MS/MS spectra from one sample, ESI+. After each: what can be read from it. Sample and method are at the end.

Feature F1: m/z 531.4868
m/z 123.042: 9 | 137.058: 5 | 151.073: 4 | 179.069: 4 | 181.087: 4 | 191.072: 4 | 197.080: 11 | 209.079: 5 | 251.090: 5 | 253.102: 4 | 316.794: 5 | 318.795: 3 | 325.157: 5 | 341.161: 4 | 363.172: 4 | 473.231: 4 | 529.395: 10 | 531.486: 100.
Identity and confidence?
Ion formula C32H64N2NaO2+; adduct and structure open. Another ion of the same compound would help confirm this. Eluted at 668 s.

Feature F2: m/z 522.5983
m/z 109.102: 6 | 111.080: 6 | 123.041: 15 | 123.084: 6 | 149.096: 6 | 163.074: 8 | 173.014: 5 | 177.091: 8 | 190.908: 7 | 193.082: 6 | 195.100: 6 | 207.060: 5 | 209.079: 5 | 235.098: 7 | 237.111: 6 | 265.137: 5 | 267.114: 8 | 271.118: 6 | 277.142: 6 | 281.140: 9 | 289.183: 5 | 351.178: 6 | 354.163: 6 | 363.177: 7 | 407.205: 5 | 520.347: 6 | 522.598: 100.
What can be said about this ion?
Best ion formula, uncertain: C36H76N+. Eluted at 647 s.

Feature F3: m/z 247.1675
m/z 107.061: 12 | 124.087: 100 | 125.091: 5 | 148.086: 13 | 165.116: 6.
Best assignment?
Best ion formula, uncertain: C12H19N6+. Eluted at 597 s.
Peaks:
  107.061 = C6H7N2+ (C6H12N4 lost)
  124.087 = C6H10N3+ (C6H9N3 lost)
  148.086 = C8H10N3+ (C4H9N3 lost)

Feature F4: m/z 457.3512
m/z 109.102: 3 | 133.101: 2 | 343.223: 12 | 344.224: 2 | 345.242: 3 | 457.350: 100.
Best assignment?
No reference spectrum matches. Formula: undetermined. Fragments with one fitting formula: 133.101 C10H13+, 109.102 C8H13+. Eluted at 512 s.

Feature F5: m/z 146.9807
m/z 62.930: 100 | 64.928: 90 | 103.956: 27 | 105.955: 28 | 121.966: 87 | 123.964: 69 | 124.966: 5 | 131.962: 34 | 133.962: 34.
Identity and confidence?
Reads as inorganic or metal-containing ion. Eluted at 596 s.

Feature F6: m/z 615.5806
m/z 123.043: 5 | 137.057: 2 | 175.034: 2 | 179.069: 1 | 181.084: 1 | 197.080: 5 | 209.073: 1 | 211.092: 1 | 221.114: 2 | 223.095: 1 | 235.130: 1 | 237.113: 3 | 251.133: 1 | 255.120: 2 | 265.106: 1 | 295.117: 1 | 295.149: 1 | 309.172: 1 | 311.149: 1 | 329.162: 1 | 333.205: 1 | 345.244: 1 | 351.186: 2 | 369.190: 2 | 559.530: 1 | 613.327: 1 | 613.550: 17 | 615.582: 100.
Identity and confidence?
Ion formula C38H76N2NaO2+; adduct and structure open. Another ion of the same compound would help confirm this. Eluted at 704 s.

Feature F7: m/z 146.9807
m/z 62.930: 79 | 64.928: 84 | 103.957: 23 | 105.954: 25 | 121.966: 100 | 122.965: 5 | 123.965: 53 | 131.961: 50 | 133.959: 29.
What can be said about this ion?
Reads as inorganic or metal-containing ion. Eluted at 627 s.

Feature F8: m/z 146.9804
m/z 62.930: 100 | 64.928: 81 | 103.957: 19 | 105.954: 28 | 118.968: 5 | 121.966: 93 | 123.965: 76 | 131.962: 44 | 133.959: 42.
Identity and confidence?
Reads as inorganic or metal-containing ion. Eluted at 693 s.

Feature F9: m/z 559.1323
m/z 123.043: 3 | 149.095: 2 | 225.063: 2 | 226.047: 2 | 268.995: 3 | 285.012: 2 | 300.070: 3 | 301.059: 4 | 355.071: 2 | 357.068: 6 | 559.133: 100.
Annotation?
Reads as siloxane background ion. This scan alone may not settle the call. Eluted at 538 s.

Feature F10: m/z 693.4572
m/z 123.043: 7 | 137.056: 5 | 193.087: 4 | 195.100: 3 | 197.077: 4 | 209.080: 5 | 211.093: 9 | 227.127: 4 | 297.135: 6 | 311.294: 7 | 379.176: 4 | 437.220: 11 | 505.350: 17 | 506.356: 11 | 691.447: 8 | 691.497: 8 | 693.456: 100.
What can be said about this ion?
Best ion formula, uncertain: C37H66NaO10+. Eluted at 571 s.
Peaks:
  123.043 = C7H7O2+
  195.100 = C9H16NaO3+
  197.077 = C8H14NaO4+
  227.127 = C12H19O4+
  297.135 = C15H21O6+
  311.294 = C20H39O2+
  379.176 = C20H27O7+
  693.456 = C37H66NaO10+ (precursor)

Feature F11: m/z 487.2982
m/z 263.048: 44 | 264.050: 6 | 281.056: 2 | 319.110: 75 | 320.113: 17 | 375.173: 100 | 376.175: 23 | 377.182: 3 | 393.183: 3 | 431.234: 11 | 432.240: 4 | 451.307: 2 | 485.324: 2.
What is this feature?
[M+H]+ of C29H43O4P; best candidate, uncertain: CC(C)(C)c1cc2c(c(C(C)(C)C)c1)OP(=O)(O)Oc1c(cc(C(C)(C)C)cc1C(C)(C)C)C2. Eluted at 492 s.
Peaks:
  319.110 = C17H20O4P+ (C12H24 lost)
  375.173 = C21H28O4P+ (C8H16 lost)
  431.234 = C25H36O4P+ (C4H8 lost)
Chance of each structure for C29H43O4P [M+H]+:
  0.52 CC(C)(C)c1cc2c(c(C(C)(C)C)c1)OP(=O)(O)Oc1c(cc(C(C)(C)C)cc1C(C)(C)C)C2
  0.04 CC(C)(C)c1ccc2c(C(C)(C)C)c1Cc1c(C(C)(C)C)ccc(c1C(C)(C)C)OP(=O)(O)O2
  0.04 COP1(=O)Oc2c(cc(C(C)(C)C)cc2C(C)(C)C)-c2cc(C(C)(C)C)cc(C(C)(C)C)c2O1
  0.04 CC(C)(C)c1cc2c(c(C(C)(C)C)c1)Cc1c(cc(C(C)(C)C)cc1C(C)(C)C)OP(=O)(O)O2
  0.36 other

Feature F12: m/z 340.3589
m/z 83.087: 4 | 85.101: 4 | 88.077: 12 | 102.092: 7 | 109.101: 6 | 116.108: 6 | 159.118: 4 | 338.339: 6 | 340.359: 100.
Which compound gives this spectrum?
Best ion formula, uncertain: C22H46NO+. Eluted at 617 s.

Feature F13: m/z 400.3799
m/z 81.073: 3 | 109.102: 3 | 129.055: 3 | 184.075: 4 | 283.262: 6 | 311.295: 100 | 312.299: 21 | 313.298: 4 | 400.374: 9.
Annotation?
Best ion formula, uncertain: C24H50NO3+. Eluted at 496 s.
Peaks:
  283.262 = C18H35O2+ (C6H15NO lost)
  311.295 = C20H39O2+ (C4H11NO lost)
  400.374 = C24H50NO3+ (precursor)
Chance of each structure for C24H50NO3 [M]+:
  0.45 2-hydroxyethyl-dimethyl-(2-octadecanoyloxyethyl)azanium, CCCCCCCCCCCCCCCCCC(=O)OCC[N+](C)(C)CCO
  0.55 other

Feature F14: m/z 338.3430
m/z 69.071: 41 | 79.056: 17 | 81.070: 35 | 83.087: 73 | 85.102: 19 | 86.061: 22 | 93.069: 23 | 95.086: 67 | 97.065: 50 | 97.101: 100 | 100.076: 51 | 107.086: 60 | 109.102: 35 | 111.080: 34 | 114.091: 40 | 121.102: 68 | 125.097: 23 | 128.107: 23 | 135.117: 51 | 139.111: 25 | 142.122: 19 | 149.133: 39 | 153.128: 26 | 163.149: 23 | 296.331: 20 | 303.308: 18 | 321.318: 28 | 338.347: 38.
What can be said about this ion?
Ion C22H44NO+, likely [M+H]+ of C22H43NO; structure open. Eluted at 584 s.
Peaks:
  69.071 = C5H9+
  81.070 = C6H9+
  85.102 = C6H13+
  86.061 = C4H8NO+
  95.086 = C7H11+
  97.065 = C6H9O+
  97.101 = C7H13+
  100.076 = C5H10NO+
  107.086 = C8H11+
  111.080 = C7H11O+
  114.091 = C6H12NO+
  121.102 = C9H13+
  125.097 = C8H13O+
  128.107 = C7H14NO+
  135.117 = C10H15+
  139.111 = C9H15O+ (C13H29N lost)
  142.122 = C8H16NO+ (C14H28 lost)
  149.133 = C11H17+ (C11H27NO lost)
  153.128 = C10H17O+ (C12H27N lost)
  163.149 = C12H19+ (C10H25NO lost)
  296.331 = C20H42N+ (C2H2O lost)

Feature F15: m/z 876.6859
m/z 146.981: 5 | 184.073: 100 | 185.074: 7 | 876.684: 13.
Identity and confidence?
Ion C52H95NO7P+, likely [M+H]+ of C52H94NO7P; structure open. Class: Glycerophospholipids. Eluted at 518 s.
Peaks:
  184.073 = C5H15NO4P+
  876.684 = C52H95NO7P+ (precursor)

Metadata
Species: Homo sapiens
Mass spectrometer: maXis
Preparation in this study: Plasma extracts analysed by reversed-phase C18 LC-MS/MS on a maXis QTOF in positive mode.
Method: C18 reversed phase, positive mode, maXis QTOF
Material: blood plasma
Project: ONR - Human-Plasma - QTOF
